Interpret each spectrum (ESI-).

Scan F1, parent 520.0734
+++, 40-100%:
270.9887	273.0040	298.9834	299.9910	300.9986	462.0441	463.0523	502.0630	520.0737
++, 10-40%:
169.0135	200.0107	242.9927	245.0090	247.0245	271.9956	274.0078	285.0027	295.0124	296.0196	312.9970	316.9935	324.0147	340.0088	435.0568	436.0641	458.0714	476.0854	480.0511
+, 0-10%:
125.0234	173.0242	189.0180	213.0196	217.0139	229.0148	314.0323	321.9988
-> Neutral losses: H2O to 502.0630, C8H13NO5 to 316.9935. CE 27.5.

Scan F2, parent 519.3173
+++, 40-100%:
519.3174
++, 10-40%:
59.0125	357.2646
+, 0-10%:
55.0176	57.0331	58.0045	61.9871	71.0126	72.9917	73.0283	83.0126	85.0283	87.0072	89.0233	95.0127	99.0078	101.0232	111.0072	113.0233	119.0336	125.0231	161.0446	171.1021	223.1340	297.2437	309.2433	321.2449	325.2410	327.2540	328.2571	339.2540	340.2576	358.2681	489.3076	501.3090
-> Neutral losses: C6H10O5 to 357.2646, C6H12O6 to 339.2540. CE 27.5.

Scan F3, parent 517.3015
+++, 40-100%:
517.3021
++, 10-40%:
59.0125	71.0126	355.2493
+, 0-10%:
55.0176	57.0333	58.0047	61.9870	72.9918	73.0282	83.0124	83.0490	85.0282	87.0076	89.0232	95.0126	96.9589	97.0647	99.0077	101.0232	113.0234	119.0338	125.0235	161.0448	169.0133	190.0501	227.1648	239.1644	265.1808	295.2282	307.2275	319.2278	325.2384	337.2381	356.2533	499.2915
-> Ion formula C26H45O10-; adduct and structure open. CE 27.5.

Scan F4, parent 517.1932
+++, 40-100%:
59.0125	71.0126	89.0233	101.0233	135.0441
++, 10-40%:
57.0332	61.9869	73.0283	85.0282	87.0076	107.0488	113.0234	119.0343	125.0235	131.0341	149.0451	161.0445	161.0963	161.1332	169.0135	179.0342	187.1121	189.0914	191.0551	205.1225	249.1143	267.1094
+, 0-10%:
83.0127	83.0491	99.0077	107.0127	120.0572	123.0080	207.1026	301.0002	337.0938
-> Ion formula C23H33O13-; adduct and structure open. CE 27.5.

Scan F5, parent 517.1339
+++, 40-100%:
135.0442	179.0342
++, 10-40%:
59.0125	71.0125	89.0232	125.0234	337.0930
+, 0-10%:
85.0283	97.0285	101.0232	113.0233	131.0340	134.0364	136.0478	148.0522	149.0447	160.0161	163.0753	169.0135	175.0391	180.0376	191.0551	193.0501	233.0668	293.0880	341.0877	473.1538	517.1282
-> Ranked ion formulas (unconfirmed): C19H26N4O11P- (score 0.31, explains 94%). CE 27.5.

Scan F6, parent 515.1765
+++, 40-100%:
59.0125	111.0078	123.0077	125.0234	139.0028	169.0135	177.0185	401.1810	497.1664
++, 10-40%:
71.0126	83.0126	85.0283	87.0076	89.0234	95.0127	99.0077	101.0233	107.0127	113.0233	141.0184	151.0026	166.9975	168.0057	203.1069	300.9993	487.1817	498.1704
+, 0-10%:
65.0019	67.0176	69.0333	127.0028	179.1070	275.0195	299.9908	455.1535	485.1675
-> Neutral losses: H2O to 497.1664, CO to 487.1817. CE 27.5.

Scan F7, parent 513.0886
+++, 40-100%:
300.9988
+, 0-10%:
59.0125	71.0126	185.0238	201.0189	229.0139	257.0090	275.0198 [C13H7O7-]	283.9963	299.9909	302.0024	481.0616
-> Ion C21H21O15-, likely [M-H]- of C21H22O15; structure open. CE 27.5.

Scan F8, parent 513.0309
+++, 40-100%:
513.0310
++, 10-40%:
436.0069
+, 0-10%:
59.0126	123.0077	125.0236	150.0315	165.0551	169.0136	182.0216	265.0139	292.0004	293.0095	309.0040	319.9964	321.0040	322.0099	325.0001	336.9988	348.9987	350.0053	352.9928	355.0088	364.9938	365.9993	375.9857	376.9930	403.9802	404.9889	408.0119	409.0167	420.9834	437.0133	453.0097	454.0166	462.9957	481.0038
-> Neutral losses: C2H4O2 to 453.0097, C6H8O6 to 336.9988. Small ions: 150.0315 C6H4N3O2-. CE 27.5.

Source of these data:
Study organism: Triadica sebifera
Acquired on: Q Exactive
Dataset: Reference metabolome of Triadica sebifera, several tissues, redundant spectra removed
